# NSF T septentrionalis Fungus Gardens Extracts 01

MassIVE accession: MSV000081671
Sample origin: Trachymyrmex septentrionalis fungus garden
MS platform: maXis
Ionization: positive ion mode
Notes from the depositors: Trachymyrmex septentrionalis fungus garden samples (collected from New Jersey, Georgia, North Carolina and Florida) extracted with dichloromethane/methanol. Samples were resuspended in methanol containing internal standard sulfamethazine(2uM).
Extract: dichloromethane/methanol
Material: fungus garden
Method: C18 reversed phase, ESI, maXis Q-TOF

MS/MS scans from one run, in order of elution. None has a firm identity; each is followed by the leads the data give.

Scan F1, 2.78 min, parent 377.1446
[243.0864, 100] [377.1457, 17] [216.0756, 13][C11H10N3O2+] [198.0620, 11] [219.0989, 10] [200.0744, 10] [186.1054, 9] [345.1173, 9][C16H17N4O5+] [241.0087, 8] [330.2064, 8] [207.0337, 8] [241.0375, 8] [249.0574, 8] [242.0917, 7][C13H12N3O2+] [241.0909, 7] [316.0818, 7][C16H14NO6+] [305.1396, 7] [268.1464, 7] [326.1507, 7] [320.0691, 7] [263.1489, 7][C13H19N4O2+] [257.1021, 6]
ID: [M+H]+ of C17H20N4O6; best candidate, uncertain: Riboflavin, Cc1cc2nc3c(=O)[nH]c(=O)nc-3n(CC(O)C(O)C(O)CO)c2cc1C. Estimated probability 0.62.
Structure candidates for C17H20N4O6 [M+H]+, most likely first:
  0.62 Riboflavin, Cc1cc2nc3c(=O)[nH]c(=O)nc-3n(CC(O)C(O)C(O)CO)c2cc1C
  0.06 Cc1ccc2c(nc3c(=O)[nH]c(=O)nc-3n2CC(O)C(O)C(O)CO)c1C
  0.32 not listed

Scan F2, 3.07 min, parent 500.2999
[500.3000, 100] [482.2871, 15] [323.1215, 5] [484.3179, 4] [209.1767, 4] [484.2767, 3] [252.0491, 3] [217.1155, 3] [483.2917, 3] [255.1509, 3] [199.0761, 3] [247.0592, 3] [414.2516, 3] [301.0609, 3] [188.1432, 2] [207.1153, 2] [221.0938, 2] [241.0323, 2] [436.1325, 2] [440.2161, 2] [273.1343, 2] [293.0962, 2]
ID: Best ion formula, uncertain: C29H42NO6+.

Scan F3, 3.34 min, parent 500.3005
[500.3012, 100][C29H42NO6+ (precursor)] [482.2889, 14][C29H40NO5+] [483.2908, 4] [484.3070, 4] [456.3112, 2][C28H42NO4+] [454.2908, 2] [485.2999, 1] [464.2746, 1] [283.1117, 1] [267.1481, 1] [497.2726, 1] [361.0983, 1] [428.2702, 1] [361.2010, 1][C21H29O5+] [481.2704, 1] [467.2779, 1] [437.2145, 1] [269.0958, 1][C20H13O+] [229.0707, 1][C10H13O6+] [255.1114, 1] [214.1242, 1] [283.1609, 1]
ID: Best ion formula, uncertain: C29H42NO6+. Estimated probability 0.79.

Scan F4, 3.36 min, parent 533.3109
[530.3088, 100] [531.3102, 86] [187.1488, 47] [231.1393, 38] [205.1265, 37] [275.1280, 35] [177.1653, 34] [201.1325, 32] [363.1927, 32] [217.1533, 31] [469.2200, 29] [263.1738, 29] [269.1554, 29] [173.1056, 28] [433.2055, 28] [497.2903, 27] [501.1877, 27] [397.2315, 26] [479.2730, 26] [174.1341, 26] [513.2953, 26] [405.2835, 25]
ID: Neutral losses: 2 H2O to 497.2903. Formula: undetermined. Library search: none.

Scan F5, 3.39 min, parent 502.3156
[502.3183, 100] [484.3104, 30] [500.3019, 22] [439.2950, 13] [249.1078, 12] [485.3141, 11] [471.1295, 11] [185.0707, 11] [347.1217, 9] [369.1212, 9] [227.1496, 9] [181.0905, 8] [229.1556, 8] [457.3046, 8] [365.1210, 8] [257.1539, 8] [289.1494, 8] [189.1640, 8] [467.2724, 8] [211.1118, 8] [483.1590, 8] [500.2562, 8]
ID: Best ion formula, uncertain: C29H44NO6+. This scan alone may not settle the call.

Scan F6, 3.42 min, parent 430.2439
[216.1225, 100][C10H18NO4+] [217.1238, 11] [242.1367, 10] [227.0745, 8] [430.2403, 6][C21H36NO8+ (precursor)] [173.1349, 5] [427.2282, 5] [339.1983, 4] [389.1342, 4] [412.2863, 4] [191.0391, 3] [238.1184, 3] [299.1307, 3] [249.0797, 3] [333.1135, 3] [229.1245, 3] [381.0918, 3] [225.1009, 3] [283.1158, 3]
ID: [M+H]+ of C21H35NO8; best candidate, uncertain: COC(=O)CCC(=O)OCCN1C(C)(C)CC(OC(=O)CCC(=O)OC)CC1(C)C. Likely class: Carboxylic acids and derivatives. This scan alone may not settle the call. Estimated probability 0.61.
Structure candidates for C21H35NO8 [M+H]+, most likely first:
  0.61 COC(=O)CCC(=O)OCCN1C(C)(C)CC(OC(=O)CCC(=O)OC)CC1(C)C
  0.39 not listed

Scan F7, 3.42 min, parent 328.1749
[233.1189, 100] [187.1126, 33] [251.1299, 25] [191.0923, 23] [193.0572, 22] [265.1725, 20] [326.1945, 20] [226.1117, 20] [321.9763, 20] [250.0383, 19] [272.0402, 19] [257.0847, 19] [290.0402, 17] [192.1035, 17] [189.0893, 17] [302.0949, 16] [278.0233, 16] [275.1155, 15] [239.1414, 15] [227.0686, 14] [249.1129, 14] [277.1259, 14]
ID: The ion is C16H26NO6+. This scan alone may not settle the call.

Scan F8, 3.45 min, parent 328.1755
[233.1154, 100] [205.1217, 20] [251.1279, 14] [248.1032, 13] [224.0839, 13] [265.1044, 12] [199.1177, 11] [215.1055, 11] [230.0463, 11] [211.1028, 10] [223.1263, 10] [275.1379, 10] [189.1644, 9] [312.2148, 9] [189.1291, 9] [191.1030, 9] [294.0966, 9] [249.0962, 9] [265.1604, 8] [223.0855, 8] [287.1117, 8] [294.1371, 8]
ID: Best ion formula, uncertain: C16H26NO6+.

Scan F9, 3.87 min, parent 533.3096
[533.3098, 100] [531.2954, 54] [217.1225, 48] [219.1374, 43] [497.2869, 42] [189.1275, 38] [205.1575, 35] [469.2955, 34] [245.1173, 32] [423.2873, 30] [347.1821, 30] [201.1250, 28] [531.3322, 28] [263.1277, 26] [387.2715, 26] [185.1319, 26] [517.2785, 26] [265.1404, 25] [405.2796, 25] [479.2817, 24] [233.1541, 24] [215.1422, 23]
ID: Best ion formula, uncertain: C30H45O8+.

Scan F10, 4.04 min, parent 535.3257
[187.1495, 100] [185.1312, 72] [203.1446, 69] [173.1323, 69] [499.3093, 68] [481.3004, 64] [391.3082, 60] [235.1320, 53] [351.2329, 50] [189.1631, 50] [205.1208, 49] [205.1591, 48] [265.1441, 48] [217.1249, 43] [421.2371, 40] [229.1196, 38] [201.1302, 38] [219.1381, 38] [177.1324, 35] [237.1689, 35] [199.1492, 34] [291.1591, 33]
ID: Best ion formula, uncertain: C30H47O8+. This ion alone may not settle the call.

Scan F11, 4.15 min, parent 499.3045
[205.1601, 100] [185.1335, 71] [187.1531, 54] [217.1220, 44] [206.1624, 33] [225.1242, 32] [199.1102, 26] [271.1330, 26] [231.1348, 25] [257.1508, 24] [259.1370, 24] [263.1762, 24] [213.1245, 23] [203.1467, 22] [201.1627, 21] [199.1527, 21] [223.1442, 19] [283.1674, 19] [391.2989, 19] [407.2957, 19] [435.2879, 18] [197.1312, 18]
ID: Best ion formula, uncertain: C30H43O6+. This ion alone may not settle the call.

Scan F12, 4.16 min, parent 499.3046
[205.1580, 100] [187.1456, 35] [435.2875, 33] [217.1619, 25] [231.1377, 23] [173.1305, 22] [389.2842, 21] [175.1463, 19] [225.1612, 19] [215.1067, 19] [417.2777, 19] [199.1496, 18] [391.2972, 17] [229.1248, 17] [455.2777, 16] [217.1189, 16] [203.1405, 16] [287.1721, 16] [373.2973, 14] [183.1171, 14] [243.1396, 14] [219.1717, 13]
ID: The ion is C30H43O6+.

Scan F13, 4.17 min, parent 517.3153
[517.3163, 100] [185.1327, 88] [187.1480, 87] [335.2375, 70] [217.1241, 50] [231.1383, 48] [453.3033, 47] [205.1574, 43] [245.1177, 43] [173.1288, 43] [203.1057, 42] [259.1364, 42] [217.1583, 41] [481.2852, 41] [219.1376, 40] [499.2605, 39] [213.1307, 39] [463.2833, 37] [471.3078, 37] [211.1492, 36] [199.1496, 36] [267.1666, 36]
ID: The ion is C30H45O7+.

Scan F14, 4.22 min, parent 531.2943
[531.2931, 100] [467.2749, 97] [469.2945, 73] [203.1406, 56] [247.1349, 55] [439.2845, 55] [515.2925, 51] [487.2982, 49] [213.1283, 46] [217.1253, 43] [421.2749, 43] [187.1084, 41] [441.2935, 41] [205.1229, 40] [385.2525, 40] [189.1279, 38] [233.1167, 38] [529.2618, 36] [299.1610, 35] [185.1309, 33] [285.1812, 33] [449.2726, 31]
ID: The ion is C30H43O8+. This scan alone may not settle the call.

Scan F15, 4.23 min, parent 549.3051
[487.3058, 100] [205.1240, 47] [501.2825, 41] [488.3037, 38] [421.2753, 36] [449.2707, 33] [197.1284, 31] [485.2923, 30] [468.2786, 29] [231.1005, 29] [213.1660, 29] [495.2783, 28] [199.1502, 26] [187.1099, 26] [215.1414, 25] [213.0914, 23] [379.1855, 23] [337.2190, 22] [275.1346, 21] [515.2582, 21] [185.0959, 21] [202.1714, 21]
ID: The ion is C30H45O9+. This scan alone may not settle the call.
